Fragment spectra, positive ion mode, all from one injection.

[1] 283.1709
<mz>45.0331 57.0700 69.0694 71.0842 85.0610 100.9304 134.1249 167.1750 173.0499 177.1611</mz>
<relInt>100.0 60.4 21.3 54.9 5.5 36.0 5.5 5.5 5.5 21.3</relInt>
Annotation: Small ions: 69.0694 C5H9+, 57.0700 C4H9+, 45.0331 C2H5O+. Eluted at 28.8 min. CE 20.

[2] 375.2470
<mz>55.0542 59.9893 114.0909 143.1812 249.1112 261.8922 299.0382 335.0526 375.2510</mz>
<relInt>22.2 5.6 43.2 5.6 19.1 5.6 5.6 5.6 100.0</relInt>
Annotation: Small ions: 114.0909 C6H12NO+, 55.0542 C4H7+. Eluted at 28.8 min. CE 20.

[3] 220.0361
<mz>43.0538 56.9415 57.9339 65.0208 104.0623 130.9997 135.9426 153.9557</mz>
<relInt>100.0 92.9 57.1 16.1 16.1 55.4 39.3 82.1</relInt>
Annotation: Likely inorganic or metal-containing ion. A better scan would help confirm this. Estimated probability 0.78. Eluted at 28.8 min. CE 20.

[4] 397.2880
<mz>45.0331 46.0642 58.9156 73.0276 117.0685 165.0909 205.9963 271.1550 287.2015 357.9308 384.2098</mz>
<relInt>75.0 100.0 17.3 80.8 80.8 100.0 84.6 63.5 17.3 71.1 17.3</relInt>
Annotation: Small ions: 73.0276 C3H5O2+, 45.0331 C2H5O+. Eluted at 28.8 min. CE 20.

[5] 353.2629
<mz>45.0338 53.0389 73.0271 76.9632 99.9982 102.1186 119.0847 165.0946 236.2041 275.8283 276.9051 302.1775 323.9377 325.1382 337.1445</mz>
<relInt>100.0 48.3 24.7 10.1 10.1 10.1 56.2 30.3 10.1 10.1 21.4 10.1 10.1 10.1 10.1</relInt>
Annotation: Tentative composition C19H38NaO4+. This ion alone may not settle the call. Estimated probability 0.89. Eluted at 28.8 min. CE 20.

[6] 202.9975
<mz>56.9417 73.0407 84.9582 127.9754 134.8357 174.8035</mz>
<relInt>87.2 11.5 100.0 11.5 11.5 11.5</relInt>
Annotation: Likely inorganic or metal-containing ion. Estimated probability 0.65. Eluted at 28.8 min. CE 20.

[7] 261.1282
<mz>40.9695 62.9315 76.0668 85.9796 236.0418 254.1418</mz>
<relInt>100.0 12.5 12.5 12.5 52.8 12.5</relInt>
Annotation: Ion formula C10H22NaO6+; adduct and structure open. This ion alone may not settle the call. Some main peaks are unassigned, so the spectrum may be mixed. Eluted at 28.8 min. CE 20.

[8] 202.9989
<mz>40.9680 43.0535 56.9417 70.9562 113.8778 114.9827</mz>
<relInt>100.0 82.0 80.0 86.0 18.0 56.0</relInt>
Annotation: Likely inorganic or metal-containing ion. Estimated probability 0.65. Eluted at 28.8 min. CE 20.

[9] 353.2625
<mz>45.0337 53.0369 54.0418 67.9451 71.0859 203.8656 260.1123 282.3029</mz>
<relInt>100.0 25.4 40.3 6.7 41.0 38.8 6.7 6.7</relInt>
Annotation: Tentative composition C19H38NaO4+. This ion alone may not settle the call. Estimated probability 0.57. Eluted at 28.9 min. CE 20.

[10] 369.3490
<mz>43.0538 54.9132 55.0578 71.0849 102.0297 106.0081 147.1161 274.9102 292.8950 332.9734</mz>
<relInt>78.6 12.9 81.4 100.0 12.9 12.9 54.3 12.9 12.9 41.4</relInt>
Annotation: Small ions: 147.1161 C11H15+, 71.0849 C5H11+, 43.0538 C3H7+. Eluted at 28.9 min. CE 20.

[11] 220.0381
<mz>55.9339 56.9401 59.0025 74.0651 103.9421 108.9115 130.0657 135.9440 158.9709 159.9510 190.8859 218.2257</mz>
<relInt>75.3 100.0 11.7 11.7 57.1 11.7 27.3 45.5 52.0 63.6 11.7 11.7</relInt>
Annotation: Likely inorganic or metal-containing ion. Estimated probability 0.65. Eluted at 28.9 min. CE 20.

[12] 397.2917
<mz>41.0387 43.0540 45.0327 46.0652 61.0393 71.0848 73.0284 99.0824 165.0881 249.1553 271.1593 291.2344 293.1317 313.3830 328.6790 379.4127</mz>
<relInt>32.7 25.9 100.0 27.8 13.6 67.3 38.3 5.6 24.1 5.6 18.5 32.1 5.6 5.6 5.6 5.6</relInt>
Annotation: Small ions: 73.0284 C3H5O2+, 71.0848 C5H11+, 45.0327 C2H5O+. Eluted at 28.9 min. CE 20.

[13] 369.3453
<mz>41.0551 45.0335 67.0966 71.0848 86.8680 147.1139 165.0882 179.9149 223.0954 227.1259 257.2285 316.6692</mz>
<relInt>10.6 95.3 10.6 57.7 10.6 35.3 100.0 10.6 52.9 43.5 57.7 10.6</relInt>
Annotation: Small ions: 71.0848 C5H11+, 45.0335 C2H5O+. Eluted at 28.9 min. CE 20.

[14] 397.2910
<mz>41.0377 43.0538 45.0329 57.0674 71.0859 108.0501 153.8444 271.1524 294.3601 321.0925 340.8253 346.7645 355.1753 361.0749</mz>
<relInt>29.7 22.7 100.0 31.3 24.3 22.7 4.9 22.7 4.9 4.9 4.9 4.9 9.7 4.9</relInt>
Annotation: Small ions: 45.0329 C2H5O+, 43.0538 C3H7+, 41.0377 C3H5+. Eluted at 28.9 min. CE 20.

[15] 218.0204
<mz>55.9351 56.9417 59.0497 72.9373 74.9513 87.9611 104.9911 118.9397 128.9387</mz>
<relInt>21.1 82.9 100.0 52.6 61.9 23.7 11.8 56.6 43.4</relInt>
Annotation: Likely inorganic or metal-containing ion. Estimated probability 0.65. Eluted at 28.9 min. CE 20.

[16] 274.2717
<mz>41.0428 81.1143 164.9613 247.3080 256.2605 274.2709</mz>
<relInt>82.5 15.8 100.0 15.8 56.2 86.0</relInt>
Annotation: Tentative composition C16H36NO2+. Some main peaks are unassigned, so the spectrum may be mixed. Eluted at 28.9 min. CE 20.

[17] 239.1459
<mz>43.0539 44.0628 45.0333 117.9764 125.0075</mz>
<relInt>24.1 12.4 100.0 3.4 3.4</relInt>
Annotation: Likely formula C10H22O6 ([M+H]+, ion C10H23O6+). A better scan would help confirm this. Estimated probability 0.89. Eluted at 28.9 min. CE 20.
Chance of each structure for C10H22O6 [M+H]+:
  25% pentaethylene glycol, OCCOCCOCCOCCOCCO
  75% something else

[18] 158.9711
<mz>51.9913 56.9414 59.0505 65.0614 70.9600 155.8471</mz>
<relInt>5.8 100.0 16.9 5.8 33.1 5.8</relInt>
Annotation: Probably not a sample metabolite as such: iron adduct ion, FeC4H7O3+. Estimated probability 0.92. Eluted at 28.9 min. CE 20.

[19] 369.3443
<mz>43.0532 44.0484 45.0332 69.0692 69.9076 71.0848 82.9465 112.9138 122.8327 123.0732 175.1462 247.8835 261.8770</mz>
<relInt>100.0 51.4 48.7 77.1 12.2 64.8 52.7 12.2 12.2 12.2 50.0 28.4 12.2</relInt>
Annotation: Small ions: 71.0848 C5H11+, 69.0692 C5H9+, 45.0332 C2H5O+. Eluted at 28.9 min. CE 20.

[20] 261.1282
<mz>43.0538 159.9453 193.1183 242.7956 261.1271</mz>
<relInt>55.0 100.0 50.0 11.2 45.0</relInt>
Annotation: Ion formula C10H22NaO6+; adduct and structure open. This ion alone may not settle the call. Eluted at 28.9 min. CE 20.

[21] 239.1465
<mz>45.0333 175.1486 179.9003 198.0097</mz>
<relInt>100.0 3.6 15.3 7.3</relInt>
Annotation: Likely formula C10H22O6 ([M+H]+, ion C10H23O6+). A better scan would help confirm this. Estimated probability 0.92. The spectrum may be mixed. Eluted at 28.9 min. CE 20.
Chance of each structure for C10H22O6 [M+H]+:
  27% pentaethylene glycol, OCCOCCOCCOCCOCCO
  73% something else

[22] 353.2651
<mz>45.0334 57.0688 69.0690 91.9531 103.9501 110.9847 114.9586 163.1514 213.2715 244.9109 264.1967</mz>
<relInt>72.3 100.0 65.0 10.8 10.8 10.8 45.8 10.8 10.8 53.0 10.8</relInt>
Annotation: Tentative composition C21H37O4+. Estimated probability 0.68. Eluted at 28.9 min. CE 20.

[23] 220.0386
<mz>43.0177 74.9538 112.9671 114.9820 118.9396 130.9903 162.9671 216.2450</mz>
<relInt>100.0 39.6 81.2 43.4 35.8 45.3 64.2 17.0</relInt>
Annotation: Likely inorganic or metal-containing ion. Estimated probability 0.65. Eluted at 28.9 min. CE 20.

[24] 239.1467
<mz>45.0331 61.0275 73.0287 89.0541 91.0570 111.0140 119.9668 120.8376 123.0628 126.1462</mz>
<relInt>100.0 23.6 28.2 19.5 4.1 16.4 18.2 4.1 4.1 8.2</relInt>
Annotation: Likely formula C10H22O6 ([M+H]+, ion C10H23O6+). A better scan would help confirm this. Estimated probability 0.92. Eluted at 28.9 min. CE 20.
Chance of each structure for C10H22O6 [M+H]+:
  27% pentaethylene glycol, OCCOCCOCCOCCOCCO
  73% something else

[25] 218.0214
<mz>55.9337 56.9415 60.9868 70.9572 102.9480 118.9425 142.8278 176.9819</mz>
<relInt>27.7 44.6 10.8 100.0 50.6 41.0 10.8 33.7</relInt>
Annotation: Likely inorganic or metal-containing ion. Estimated probability 0.65. Eluted at 28.9 min. CE 20.

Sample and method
Organism: Homo sapiens
Mass spectrometer: Bruker TIMS tof MS
Material: urine
Extract: FASP residue (concentrate)
Sample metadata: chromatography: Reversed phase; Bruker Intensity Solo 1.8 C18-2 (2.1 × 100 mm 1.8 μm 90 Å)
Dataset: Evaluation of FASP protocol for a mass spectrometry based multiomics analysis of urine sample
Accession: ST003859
